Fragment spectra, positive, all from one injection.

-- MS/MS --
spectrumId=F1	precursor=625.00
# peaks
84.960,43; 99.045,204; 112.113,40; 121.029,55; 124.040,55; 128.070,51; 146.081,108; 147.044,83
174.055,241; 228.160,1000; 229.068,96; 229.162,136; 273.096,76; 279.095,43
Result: Likely inorganic or metal-containing ion. A better scan would help confirm this. Estimated probability 0.78. RT = 2.6 min

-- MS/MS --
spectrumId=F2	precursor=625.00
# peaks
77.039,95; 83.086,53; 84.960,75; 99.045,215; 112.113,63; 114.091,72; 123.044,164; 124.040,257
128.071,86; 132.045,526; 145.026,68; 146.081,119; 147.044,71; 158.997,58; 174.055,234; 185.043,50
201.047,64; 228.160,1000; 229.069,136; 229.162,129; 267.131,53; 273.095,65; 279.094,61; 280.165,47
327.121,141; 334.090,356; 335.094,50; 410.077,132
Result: Likely inorganic or metal-containing ion. A better scan would help confirm this. Estimated probability 0.78. RT = 2.5 min

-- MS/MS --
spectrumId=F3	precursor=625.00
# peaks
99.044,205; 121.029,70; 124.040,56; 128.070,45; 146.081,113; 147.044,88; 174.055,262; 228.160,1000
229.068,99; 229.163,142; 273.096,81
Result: Likely inorganic or metal-containing ion. A better scan would help confirm this. Estimated probability 0.78. RT = 2.6 min

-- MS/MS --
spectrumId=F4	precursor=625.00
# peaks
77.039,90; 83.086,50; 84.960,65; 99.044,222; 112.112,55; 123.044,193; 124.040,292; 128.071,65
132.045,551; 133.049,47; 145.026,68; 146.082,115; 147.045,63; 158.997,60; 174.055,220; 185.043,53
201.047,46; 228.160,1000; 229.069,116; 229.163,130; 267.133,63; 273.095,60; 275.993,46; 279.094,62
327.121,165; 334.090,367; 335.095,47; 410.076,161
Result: Likely inorganic or metal-containing ion. A better scan would help confirm this. Estimated probability 0.78. RT = 2.5 min

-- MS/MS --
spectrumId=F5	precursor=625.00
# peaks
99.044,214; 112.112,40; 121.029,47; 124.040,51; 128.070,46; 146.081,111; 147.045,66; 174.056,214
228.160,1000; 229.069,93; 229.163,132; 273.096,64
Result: Likely inorganic or metal-containing ion. A better scan would help confirm this. Estimated probability 0.78. RT = 2.6 min

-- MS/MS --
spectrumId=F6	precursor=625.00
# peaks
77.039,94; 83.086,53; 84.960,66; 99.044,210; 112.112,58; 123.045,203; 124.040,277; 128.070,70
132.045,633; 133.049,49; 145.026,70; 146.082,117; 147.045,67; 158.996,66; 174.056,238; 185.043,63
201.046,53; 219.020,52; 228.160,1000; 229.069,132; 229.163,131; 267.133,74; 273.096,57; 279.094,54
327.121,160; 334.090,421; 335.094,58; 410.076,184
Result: Likely inorganic or metal-containing ion. A better scan would help confirm this. Estimated probability 0.78. RT = 2.5 min

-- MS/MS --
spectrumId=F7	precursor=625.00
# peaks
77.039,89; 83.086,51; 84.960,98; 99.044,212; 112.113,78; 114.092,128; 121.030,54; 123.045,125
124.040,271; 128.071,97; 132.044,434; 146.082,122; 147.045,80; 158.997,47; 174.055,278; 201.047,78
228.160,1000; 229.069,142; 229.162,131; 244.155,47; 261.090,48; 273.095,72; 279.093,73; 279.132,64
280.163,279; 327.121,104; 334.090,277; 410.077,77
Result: Likely inorganic or metal-containing ion. A better scan would help confirm this. Estimated probability 0.78. RT = 2.5 min

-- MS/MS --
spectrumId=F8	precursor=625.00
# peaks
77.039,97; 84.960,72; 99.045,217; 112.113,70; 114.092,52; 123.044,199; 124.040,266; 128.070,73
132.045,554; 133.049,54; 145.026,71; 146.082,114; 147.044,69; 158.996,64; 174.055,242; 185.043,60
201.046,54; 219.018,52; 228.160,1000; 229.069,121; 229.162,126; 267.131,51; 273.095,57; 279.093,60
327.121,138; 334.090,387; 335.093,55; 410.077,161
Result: Likely inorganic or metal-containing ion. A better scan would help confirm this. Estimated probability 0.78. RT = 2.5 min

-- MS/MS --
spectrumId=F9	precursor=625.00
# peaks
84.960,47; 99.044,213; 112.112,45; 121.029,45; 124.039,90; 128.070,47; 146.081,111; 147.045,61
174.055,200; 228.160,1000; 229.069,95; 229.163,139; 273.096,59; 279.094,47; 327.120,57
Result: Likely inorganic or metal-containing ion. A better scan would help confirm this. Estimated probability 0.78. RT = 2.6 min

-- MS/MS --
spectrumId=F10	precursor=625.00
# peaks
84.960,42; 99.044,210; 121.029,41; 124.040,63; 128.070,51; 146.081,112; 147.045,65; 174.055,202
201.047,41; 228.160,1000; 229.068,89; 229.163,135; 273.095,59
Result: Likely inorganic or metal-containing ion. A better scan would help confirm this. Estimated probability 0.78. RT = 2.6 min

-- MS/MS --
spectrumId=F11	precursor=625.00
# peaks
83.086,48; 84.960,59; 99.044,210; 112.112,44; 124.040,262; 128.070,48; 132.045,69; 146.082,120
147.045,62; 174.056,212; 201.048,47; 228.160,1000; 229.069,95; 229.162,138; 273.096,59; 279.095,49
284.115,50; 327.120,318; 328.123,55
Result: Likely inorganic or metal-containing ion. A better scan would help confirm this. Estimated probability 0.78. RT = 2.6 min

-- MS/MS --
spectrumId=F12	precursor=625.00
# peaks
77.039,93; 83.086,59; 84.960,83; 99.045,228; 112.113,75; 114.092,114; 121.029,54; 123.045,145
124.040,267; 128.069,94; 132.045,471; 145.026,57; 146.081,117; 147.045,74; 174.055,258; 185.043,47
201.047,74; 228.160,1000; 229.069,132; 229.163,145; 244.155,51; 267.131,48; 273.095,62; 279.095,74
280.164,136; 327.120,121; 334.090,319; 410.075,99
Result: Likely inorganic or metal-containing ion. A better scan would help confirm this. Estimated probability 0.78. RT = 2.5 min

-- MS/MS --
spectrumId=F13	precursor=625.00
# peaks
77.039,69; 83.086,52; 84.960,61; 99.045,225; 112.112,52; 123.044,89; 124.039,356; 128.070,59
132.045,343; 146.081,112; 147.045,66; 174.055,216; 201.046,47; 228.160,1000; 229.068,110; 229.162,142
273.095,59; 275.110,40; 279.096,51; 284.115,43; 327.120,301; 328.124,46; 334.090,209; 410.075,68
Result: Likely inorganic or metal-containing ion. A better scan would help confirm this. Estimated probability 0.78. RT = 2.6 min

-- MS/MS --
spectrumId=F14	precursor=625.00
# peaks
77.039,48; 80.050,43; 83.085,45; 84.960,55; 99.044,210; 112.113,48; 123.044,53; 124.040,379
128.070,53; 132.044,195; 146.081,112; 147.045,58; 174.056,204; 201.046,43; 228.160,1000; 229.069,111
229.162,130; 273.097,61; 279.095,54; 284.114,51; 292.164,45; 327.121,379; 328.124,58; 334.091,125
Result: Likely inorganic or metal-containing ion. A better scan would help confirm this. Estimated probability 0.78. RT = 2.6 min

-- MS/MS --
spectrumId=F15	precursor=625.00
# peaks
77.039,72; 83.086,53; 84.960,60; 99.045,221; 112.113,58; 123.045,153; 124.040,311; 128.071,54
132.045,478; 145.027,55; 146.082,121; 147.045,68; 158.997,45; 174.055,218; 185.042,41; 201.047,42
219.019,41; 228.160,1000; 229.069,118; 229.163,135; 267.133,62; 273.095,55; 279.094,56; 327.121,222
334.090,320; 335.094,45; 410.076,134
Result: Likely inorganic or metal-containing ion. A better scan would help confirm this. Estimated probability 0.78. RT = 2.6 min

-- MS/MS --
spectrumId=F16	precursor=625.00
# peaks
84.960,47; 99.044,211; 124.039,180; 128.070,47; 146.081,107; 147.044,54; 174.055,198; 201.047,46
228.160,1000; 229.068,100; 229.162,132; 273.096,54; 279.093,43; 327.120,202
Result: Likely inorganic or metal-containing ion. A better scan would help confirm this. Estimated probability 0.78. RT = 2.6 min

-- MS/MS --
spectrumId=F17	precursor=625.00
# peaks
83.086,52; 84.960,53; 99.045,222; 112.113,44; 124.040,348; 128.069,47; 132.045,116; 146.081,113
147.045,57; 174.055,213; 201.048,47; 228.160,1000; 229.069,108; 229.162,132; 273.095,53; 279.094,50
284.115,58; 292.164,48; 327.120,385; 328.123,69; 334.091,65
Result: Likely inorganic or metal-containing ion. A better scan would help confirm this. Estimated probability 0.78. RT = 2.6 min

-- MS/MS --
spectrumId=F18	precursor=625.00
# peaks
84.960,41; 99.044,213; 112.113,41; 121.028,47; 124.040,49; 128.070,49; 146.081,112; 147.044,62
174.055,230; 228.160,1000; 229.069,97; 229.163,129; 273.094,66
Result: Likely inorganic or metal-containing ion. A better scan would help confirm this. Estimated probability 0.78. RT = 2.6 min

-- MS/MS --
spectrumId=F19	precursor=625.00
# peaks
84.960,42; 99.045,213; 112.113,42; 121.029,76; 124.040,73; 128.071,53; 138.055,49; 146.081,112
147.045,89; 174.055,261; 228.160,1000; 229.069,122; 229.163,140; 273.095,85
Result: Likely inorganic or metal-containing ion. A better scan would help confirm this. Estimated probability 0.78. RT = 2.6 min

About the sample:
Source given for the study: cover crops
Sample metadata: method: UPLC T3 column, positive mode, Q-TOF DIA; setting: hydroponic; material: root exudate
Title: CoverCrop RootExudates LCMS/MS DIA
Accession: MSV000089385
